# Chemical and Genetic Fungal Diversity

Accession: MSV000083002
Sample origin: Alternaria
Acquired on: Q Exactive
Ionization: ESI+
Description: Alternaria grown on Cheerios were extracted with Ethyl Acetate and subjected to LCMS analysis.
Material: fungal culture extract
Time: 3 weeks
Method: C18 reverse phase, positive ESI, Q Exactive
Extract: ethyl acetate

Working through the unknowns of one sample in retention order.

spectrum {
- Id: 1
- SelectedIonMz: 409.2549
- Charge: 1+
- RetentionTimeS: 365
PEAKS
195.0989 999 = C9H16NaO3+, 409.2550 459 = C21H38NaO6+ precursor, 349.2341 420 = C19H34NaO4+ loss of C2H4O2, 196.1022 58, 350.2376 58,
86.0962 45
}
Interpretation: Best ion formula, uncertain: C21H38NaO6+. This ion alone may not settle the call.

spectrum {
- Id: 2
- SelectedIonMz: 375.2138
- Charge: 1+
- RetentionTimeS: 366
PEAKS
375.2130 999 = C20H32NaO5+ precursor, 315.1923 303 = C18H28NaO3+ loss of C2H4O2, 149.0595 287 = C9H9O2+, 333.2032 110 = C18H30NaO4+ loss of C2H2O, 118.0496 42,
334.2067 40, 316.1953 37, 105.0333 24 = C7H5O+, 69.0698 22 = C5H9+, 335.2173 21,
277.2163 21 = C18H29O2+ loss of C2H3NaO3, 81.0698 19 = C6H9+, 95.0853 17 = C7H11+, 109.1010 17 = C8H13+
}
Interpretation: Likely formula C20H32O5 ([M+Na]+, ion C20H32NaO5+).

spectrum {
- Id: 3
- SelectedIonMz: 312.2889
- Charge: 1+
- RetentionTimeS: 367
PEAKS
294.2784 999 = C19H36NO+ loss of H2O, 86.0598 743 = C4H8NO+, 95.0853 286 = C7H11+, 294.2140 253, 69.0698 220 = C5H9+,
81.0697 204 = C6H9+, 83.0853 142 = C6H11+, 109.1010 140 = C8H13+, 295.2816 124, 97.1010 124 = C7H13+,
67.0542 121 = C5H7+, 264.2681 114 = C18H34N+ loss of CH4O2, 133.1010 101 = C10H13+, 79.0541 99 = C6H7+
}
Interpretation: A weak lead: SPB 19:2;O2, C19H37NO2, [M+H]+.

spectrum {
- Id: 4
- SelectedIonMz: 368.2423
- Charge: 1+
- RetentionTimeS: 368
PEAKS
291.1950 999 = C18H27O3+ loss of C2H7NO2, 137.0596 678 = C8H9O2+, 177.1271 452 = C12H17O+, 163.1115 376 = C11H15O+, 109.0646 350 = C7H9O+,
121.1010 201, 93.0698 189 = C7H9+, 107.0489 185 = C7H7O+, 273.1845 178 = C18H25O2+ loss of C2H9NO3, 81.0698 153 = C6H9+,
79.0541 131 = C6H7+, 292.1984 130, 305.2107 119 = C19H29O3+ loss of CH5NO2, 306.2784 112
}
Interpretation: Likely formula C20H30O5 ([M+NH4]+, ion C20H34NO5+).

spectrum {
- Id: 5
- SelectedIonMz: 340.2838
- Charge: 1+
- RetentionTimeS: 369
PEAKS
340.2828 999 = C20H38NO3+ precursor, 62.0602 791 = C2H8NO+, 322.2733 717 = C20H36NO2+ loss of H2O, 81.0698 252 = C6H9+, 60.0445 239 = C2H6NO+,
95.0854 226 = C7H11+, 298.2733 206 = C18H36NO2+ loss of C2H2O, 67.0542 200 = C5H7+, 69.0698 170 = C5H9+, 83.0854 170 = C6H11+,
109.1010 150 = C8H13+, 71.0855 147 = C5H11+, 97.1010 141 = C7H13+, 137.0595 124 = C8H9O2+
}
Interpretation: Likely formula C20H37NO3 ([M+H]+, ion C20H38NO3+).

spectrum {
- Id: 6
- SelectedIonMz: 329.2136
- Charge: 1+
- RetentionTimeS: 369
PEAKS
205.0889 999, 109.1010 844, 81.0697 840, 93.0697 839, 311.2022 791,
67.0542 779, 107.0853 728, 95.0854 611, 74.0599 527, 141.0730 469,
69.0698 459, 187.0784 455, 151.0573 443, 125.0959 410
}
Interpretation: Precursor loses H2O to 311.2022. Fragments with one fitting formula: 125.0959 C8H13O+, 109.1010 C8H13+, 107.0853 C8H11+, 95.0854 C7H11+, 93.0697 C7H9+, 81.0697 C6H9+, 74.0599 C3H8NO+, 69.0698 C5H9+, 67.0542 C5H7+. No confident formula. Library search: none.

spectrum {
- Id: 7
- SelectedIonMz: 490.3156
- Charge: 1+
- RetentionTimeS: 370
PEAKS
490.3152 999 = C28H44NO6+ precursor, 69.0698 146 = C5H9+, 95.0854 50 = C7H11+, 337.2727 47 = C21H37O3+, 83.0853 46 = C6H11+,
272.1123 45 = C12H18NO6+, 81.0697 39 = C6H9+, 288.1587 38 = C17H22NO3+, 155.0100 30, 57.0701 28 = C4H9+,
93.0697 27 = C7H9+, 107.0853 27 = C8H11+, 149.1322 25 = C11H17+, 67.0542 24 = C5H7+
}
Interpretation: Best ion formula, uncertain: C28H44NO6+.

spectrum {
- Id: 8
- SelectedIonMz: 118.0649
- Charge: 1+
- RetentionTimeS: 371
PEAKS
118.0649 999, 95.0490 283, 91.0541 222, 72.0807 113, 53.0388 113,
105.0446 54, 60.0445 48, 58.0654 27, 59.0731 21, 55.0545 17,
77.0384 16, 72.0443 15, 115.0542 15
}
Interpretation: Best ion formula, uncertain: C8H8N+.

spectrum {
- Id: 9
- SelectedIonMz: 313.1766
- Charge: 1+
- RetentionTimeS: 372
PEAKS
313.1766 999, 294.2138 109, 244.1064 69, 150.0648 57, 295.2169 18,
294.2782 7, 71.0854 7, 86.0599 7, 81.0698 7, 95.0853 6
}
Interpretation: Best ion formula, uncertain: C18H26NaO3+. This scan alone may not settle the call.

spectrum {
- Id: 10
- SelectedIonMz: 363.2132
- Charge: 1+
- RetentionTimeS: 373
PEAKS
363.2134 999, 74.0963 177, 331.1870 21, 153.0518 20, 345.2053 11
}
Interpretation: Best ion formula, uncertain: C19H32NaO5+. This ion alone may not settle the call.

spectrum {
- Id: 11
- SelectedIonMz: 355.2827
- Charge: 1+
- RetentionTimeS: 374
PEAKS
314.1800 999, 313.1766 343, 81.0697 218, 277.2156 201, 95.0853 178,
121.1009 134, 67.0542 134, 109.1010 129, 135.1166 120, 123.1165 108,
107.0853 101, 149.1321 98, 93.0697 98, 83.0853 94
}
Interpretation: The ion is C21H39O4+.

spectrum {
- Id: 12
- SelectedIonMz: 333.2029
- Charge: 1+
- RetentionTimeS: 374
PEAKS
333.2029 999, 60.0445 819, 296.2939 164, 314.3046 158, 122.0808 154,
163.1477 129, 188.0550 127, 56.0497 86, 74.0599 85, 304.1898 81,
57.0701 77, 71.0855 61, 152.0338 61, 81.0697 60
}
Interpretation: The ion is C18H30NaO4+. This ion alone may not settle the call.

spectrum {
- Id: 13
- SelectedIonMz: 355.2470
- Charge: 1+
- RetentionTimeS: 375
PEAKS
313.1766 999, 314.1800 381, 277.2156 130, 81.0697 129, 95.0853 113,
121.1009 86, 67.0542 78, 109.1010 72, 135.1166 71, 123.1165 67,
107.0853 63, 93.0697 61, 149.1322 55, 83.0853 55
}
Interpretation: Likely formula C20H34O5 ([M+H]+, ion C20H35O5+). Much of the strong signal is not assigned to this ion.

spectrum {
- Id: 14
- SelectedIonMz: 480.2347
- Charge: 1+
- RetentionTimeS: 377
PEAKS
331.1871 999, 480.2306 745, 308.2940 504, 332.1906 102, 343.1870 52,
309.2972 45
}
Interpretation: Ranked ion formulas (unconfirmed): C21H39NO9P+ (score 0.91, explains 59%). The first would be C21H38NO9P as [M+H]+. Assuming C21H39NO9P+: main product ions: 343.1870 C14H32O7P+, 331.1871 C13H32O7P+. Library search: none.

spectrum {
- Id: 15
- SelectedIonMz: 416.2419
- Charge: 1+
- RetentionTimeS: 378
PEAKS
119.0854 999 = C9H11+, 159.1165 299 = C12H15+, 120.0653 244 = C4H10NO3+, 120.0887 226, 416.2362 196,
102.0548 188 = C4H8NO2+, 200.0913 158 = C9H14NO4+, 398.2265 146, 199.1477 110 = C15H19+, 297.1842 109 = C20H25O2+,
398.2659 107, 58.0653 102 = C3H8N+, 74.0599 98 = C3H8NO+, 133.0647 97 = C9H9O+
}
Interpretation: Likely formula C24H33NO5 ([M+H]+, ion C24H34NO5+).

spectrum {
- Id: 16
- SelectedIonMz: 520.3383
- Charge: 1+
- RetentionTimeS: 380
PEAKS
184.0730 999 = C5H15NO4P+, 104.1068 403 = C5H14NO+, 520.3397 134 = C26H51NO7P+ precursor, 86.0963 131 = C5H12N+, 124.9996 45 = C2H6O4P+
}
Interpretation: Likely formula C26H50NO7P ([M+H]+, ion C26H51NO7P+). Class: Glycerophospholipids.

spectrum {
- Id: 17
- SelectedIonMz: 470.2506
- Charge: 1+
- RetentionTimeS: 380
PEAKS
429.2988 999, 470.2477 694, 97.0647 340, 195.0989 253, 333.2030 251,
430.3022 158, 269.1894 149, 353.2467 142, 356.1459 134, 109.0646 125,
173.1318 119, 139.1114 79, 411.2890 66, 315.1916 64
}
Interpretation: Fragments with one fitting formula: 173.1318 C13H17+, 139.1114 C9H15O+, 109.0646 C7H9O+, 97.0647 C6H9O+. No confident formula. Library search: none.

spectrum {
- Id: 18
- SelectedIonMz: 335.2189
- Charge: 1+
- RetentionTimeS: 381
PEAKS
335.2186 999 = C18H32NaO4+ precursor, 153.0883 106 = C7H14NaO2+, 291.1948 82, 205.1197 68 = C11H18NaO2+, 137.0596 48 = C8H9O2+,
146.0597 31, 163.1114 25 = C11H15O+, 109.0647 23 = C7H9O+, 81.0697 22 = C6H9+, 281.1412 20,
69.0698 18 = C5H9+, 95.0853 17 = C7H11+, 182.0599 17, 298.1431 16
}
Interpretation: Likely formula C18H32O4 ([M+Na]+, ion C18H32NaO4+). This scan alone may not settle the call.

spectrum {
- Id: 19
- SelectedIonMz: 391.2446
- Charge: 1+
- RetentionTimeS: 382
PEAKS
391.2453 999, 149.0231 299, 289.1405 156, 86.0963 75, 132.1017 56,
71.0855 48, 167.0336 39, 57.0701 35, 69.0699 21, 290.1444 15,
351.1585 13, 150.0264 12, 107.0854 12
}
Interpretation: Fragments with one fitting formula: 132.1017 C6H14NO2+, 86.0963 C5H12N+, 71.0855 C5H11+, 69.0699 C5H9+, 57.0701 C4H9+. Often a marker: 86.0963 (leucine or isoleucine immonium); isomers are possible. No confident formula. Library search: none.

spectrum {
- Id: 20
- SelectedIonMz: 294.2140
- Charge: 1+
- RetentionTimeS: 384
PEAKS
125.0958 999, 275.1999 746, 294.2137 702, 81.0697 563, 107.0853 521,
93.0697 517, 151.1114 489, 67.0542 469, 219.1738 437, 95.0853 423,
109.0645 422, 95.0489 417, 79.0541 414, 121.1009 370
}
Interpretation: The ion is C18H29O3+. Class: Fatty Acyls. The selected precursor is its M+1 isotope peak.

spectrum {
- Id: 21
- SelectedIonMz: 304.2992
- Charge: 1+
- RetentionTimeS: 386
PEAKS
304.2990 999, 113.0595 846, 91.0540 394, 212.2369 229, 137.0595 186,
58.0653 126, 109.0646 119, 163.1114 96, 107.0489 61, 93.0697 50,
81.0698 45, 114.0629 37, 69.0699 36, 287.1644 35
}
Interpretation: The ion is C21H38N+.

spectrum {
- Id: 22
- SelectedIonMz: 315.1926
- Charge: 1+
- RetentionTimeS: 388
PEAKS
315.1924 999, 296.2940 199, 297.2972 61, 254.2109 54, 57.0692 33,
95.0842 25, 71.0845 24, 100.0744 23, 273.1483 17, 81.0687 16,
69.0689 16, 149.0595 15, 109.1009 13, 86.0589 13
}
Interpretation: Best ion formula, uncertain: C18H28NaO3+. This scan alone may not settle the call.

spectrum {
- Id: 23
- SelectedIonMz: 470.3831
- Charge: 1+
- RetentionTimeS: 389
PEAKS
470.3835 999 = C27H52NO5+ precursor, 60.0446 950 = C2H6NO+, 216.1591 777 = C11H22NO3+, 298.2735 355 = C18H36NO2+, 280.2630 289 = C18H34NO+,
429.2983 204, 69.0699 158 = C5H9+, 198.1486 147 = C11H20NO2+, 95.0854 145 = C7H11+, 81.0697 122 = C6H9+,
83.0854 89 = C6H11+, 109.1011 88 = C8H13+, 67.0543 76 = C5H7+, 97.0646 74 = C6H9O+
}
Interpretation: A weak lead: Cer 27:2;O4, C27H51NO5, [M+H]+.

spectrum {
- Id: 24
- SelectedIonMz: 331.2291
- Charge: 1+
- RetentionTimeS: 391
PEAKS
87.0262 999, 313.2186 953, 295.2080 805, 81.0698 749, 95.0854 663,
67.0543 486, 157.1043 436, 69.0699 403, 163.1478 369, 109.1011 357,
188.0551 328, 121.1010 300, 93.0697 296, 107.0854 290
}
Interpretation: Precursor loses H2O to 313.2186, 2 H2O to 295.2080. Fragments with one fitting formula: 109.1011 C8H13+, 107.0854 C8H11+, 95.0854 C7H11+, 93.0697 C7H9+, 81.0698 C6H9+, 69.0699 C5H9+, 67.0543 C5H7+. No confident formula. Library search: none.

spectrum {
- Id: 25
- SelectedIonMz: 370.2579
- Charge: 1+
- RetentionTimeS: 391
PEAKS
293.2106 999 = C18H29O3+ loss of C2H7NO2, 137.0596 657 = C8H9O2+, 165.1271 388 = C11H17O+, 109.0646 308 = C7H9O+, 275.1999 197 = C18H27O2+ loss of C2H9NO3,
294.2141 133, 81.0698 126 = C6H9+, 307.2263 116 = C19H31O3+ loss of CH5NO2, 81.0334 98 = C5H5O+, 95.0490 96 = C6H7O+,
67.0543 73 = C5H7+, 83.0854 69 = C6H11+, 95.0854 66 = C7H11+, 107.0854 61 = C8H11+
}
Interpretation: Likely formula C20H32O5 ([M+NH4]+, ion C20H36NO5+).

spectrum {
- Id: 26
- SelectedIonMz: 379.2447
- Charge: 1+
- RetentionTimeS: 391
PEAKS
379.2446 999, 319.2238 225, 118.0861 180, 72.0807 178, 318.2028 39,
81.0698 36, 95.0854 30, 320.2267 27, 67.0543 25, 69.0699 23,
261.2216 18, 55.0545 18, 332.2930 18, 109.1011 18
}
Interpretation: The ion is C20H36NaO5+. This scan alone may not settle the call.

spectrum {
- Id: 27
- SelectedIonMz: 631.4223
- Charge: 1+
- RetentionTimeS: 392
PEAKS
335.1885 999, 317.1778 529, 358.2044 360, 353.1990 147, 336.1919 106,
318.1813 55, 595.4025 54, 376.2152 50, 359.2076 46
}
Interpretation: Best ion formula, uncertain: C33H60NO10+. The selected precursor is its M+1 isotope peak.

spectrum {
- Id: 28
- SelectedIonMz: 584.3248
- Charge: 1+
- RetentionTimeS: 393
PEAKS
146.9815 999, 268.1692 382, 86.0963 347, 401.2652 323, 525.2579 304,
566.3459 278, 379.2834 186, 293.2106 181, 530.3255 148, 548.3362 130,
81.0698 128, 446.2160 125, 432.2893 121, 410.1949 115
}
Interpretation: Fragments with one fitting formula: 86.0963 C5H12N+, 81.0698 C6H9+. Often a marker: 86.0963 (leucine or isoleucine immonium); isomers are possible. No confident formula. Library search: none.

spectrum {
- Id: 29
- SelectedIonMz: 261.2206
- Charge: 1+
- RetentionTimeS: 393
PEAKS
261.2208 999 = C18H29O+ precursor, 243.2103 553 = C18H27+ loss of H2O, 93.0697 295 = C7H9+, 107.0853 221 = C8H11+, 121.1010 220,
135.1166 210 = C10H15+, 81.0698 192 = C6H9+, 149.1322 179 = C11H17+, 95.0854 178 = C7H11+, 163.1478 164 = C12H19+ loss of C6H10O,
131.0853 150 = C10H11+, 173.1322 145 = C13H17+ loss of C5H12O, 145.1009 133 = C11H13+, 67.0542 132 = C5H7+
}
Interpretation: A weak lead: FA 18:3, C18H30O2, [M+H-H2O]+.
